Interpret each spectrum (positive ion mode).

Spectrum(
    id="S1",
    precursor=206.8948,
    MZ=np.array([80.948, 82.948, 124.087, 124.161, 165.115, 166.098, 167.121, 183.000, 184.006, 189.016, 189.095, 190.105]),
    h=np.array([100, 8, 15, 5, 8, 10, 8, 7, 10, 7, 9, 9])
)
Probably not a sample metabolite as such: salt cluster ion, CHO2Cl2Na4+. A better scan would help confirm this. Retention time: 14.0 min.

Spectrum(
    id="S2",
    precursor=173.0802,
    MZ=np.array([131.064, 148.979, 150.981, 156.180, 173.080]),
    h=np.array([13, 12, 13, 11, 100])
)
Best ion formula, uncertain: C8H13O4+. Retention time: 13.2 min.

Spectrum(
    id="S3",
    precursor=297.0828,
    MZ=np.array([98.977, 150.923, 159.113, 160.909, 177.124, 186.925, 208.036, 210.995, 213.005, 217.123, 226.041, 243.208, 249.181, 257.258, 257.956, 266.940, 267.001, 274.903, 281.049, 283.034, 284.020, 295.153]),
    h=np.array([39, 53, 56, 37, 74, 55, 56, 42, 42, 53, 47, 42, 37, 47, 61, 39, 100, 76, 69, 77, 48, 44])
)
No annotation. Retention time: 4.0 min.

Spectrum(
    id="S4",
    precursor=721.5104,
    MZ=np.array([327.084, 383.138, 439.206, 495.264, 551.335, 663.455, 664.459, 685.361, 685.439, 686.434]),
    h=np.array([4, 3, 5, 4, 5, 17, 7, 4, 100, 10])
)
Best ion formula, uncertain: C44H70N2O4P+. Another ion of the same compound would help confirm this. Much of the strong signal is not assigned to this ion. Retention time: 13.4 min.

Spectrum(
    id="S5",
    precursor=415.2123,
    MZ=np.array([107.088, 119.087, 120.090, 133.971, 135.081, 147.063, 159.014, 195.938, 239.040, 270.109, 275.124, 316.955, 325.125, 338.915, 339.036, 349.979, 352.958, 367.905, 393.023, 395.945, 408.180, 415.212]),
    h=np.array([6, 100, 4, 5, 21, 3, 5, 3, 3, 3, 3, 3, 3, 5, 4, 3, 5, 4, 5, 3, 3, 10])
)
Likely formula C24H30O6 ([M+H]+, ion C24H31O6+). Much of the strong signal is not assigned to this ion. Retention time: 3.6 min.

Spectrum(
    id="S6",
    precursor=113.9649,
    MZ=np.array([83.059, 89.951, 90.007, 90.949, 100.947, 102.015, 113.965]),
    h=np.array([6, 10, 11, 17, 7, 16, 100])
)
Probably not a sample metabolite as such: iron adduct ion, FeC2H4NO+. A better scan would help confirm this. Retention time: 2.9 min.

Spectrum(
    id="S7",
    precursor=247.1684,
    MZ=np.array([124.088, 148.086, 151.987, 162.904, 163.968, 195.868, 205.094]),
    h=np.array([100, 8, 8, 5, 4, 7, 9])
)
Best ion formula, uncertain: C12H19N6+. A better scan would help confirm this. Retention time: 9.5 min.
Annotated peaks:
- m/z 148.086 C8H10N3+ (C4H9N3 lost)
- m/z 124.088 C6H10N3+

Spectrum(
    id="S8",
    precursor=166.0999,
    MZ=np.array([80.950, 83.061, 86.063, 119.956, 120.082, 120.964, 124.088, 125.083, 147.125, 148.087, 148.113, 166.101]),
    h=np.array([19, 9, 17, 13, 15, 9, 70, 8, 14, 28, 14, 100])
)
Precursor loses C2H2O to 124.088. Retention time: 12.6 min.

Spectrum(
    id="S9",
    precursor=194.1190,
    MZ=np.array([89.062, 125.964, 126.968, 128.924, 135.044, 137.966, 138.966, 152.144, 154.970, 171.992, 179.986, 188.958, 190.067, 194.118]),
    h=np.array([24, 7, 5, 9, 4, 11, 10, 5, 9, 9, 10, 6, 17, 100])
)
Best ion formula, uncertain: C11H16NO2+. A better scan would help confirm this. Retention time: 3.6 min.

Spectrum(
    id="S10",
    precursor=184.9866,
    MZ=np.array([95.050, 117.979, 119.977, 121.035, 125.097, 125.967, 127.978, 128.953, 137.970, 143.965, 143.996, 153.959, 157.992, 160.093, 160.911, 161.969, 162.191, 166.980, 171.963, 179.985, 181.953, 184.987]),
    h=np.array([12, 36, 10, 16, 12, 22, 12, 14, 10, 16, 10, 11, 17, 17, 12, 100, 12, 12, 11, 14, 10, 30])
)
No annotation. Retention time: 6.1 min.

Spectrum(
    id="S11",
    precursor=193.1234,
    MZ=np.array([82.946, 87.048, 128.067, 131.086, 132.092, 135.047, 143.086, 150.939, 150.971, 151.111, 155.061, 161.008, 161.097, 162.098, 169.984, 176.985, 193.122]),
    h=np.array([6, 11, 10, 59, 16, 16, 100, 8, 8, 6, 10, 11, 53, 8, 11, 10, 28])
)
Ion formula C12H17O2+; adduct and structure open. A better scan would help confirm this. Retention time: 2.7 min.
Annotated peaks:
- m/z 193.122 C12H17O2+ (precursor)
- m/z 161.097 C11H13O+ (CH4O lost)
- m/z 151.111 C10H15O+ (C2H2O lost)
- m/z 143.086 C11H11+ (CH6O2 lost)
- m/z 131.086 C10H11+ (C2H6O2 lost)

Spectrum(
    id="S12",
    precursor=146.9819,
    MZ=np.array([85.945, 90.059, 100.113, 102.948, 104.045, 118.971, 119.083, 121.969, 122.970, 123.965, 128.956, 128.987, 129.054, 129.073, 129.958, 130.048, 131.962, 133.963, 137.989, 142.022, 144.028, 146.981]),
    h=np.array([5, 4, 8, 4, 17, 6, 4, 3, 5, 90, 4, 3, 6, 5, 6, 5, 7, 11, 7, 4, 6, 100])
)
Reads as inorganic or metal-containing ion. Retention time: 5.4 min.

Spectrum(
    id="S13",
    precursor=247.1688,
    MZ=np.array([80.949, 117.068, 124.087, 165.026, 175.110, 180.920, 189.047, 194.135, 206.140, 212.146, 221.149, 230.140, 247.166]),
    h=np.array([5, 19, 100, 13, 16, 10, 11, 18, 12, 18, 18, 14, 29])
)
Best ion formula, uncertain: C16H23O2+. A better scan would help confirm this. Much of the strong signal is not assigned to this ion. Retention time: 8.5 min.

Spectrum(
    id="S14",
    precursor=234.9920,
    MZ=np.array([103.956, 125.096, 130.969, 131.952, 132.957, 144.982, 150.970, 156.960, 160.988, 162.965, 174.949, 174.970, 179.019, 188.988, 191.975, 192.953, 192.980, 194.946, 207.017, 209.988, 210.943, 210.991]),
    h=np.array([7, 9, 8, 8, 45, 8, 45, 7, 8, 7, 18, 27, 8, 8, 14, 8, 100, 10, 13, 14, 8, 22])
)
Best ion formula, uncertain: C9H9Cl2O3+. Retention time: 1.3 min.
Annotated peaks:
- m/z 192.980 C7H7Cl2O2+ (C2H2O lost)
- m/z 174.970 C7H5Cl2O+ (C2H4O2 lost)
- m/z 156.960 C7H3Cl2+ (C2H6O3 lost)
- m/z 150.970 C5H5Cl2O+ (C4H4O2 lost)

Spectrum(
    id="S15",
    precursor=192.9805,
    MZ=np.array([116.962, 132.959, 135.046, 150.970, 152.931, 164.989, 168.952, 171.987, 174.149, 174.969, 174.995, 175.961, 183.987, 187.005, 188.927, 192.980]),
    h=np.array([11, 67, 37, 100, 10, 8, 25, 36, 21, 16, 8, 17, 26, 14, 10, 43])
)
Precursor loses H2O to 174.969, C2H2O to 150.970, C2H4O2 to 132.959. Retention time: 1.6 min.

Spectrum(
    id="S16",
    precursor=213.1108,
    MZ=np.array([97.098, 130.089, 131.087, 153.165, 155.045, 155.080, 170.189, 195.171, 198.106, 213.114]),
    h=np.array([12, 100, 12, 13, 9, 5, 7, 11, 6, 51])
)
Unknown. Retention time: 11.2 min.

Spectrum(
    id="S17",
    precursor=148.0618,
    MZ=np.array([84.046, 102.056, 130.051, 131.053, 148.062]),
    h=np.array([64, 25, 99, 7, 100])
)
Precursor loses H2O to 130.051, CH2O2 to 102.056, CH2O2 + H2O to 84.046. Retention time: 0.3 min.

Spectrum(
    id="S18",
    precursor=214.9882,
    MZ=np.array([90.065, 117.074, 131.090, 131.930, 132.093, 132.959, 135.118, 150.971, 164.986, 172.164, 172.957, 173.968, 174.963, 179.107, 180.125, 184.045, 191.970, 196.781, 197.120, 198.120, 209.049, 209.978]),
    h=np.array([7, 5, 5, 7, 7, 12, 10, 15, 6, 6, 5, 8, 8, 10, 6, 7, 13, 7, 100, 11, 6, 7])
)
Reads as inorganic or metal-containing ion. A better scan would help confirm this. Retention time: 2.3 min.

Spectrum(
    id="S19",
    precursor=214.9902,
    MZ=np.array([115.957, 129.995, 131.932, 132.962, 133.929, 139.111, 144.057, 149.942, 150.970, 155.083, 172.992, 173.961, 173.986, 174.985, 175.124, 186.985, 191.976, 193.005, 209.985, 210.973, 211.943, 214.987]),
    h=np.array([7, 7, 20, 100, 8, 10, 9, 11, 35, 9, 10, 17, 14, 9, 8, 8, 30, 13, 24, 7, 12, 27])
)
Best ion formula, uncertain: C5H4ClN6S+. Much of the strong signal is not assigned to this ion. Retention time: 1.9 min.

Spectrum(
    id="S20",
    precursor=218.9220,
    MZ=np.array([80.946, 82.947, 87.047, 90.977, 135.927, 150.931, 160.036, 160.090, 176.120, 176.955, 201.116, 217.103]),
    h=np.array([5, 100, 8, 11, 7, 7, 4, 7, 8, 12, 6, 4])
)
Reads as inorganic or metal-containing ion. Retention time: 14.0 min.

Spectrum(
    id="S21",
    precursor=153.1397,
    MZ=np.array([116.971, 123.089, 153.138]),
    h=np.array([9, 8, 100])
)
Best ion formula, uncertain: C9H17N2+. A better scan would help confirm this. Retention time: 9.8 min.

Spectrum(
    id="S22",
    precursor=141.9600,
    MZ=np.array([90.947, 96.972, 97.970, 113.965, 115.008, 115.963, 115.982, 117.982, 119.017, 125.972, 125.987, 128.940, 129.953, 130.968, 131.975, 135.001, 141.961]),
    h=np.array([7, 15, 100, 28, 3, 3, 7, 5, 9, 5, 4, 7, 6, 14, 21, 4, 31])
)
Reads as inorganic or metal-containing ion. Retention time: 0.3 min.

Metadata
Acquired on: maXis
Preparation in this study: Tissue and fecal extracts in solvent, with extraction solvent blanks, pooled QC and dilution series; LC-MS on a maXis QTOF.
Run type: pooled QC
Dataset: CalTech murine model autism study
Repository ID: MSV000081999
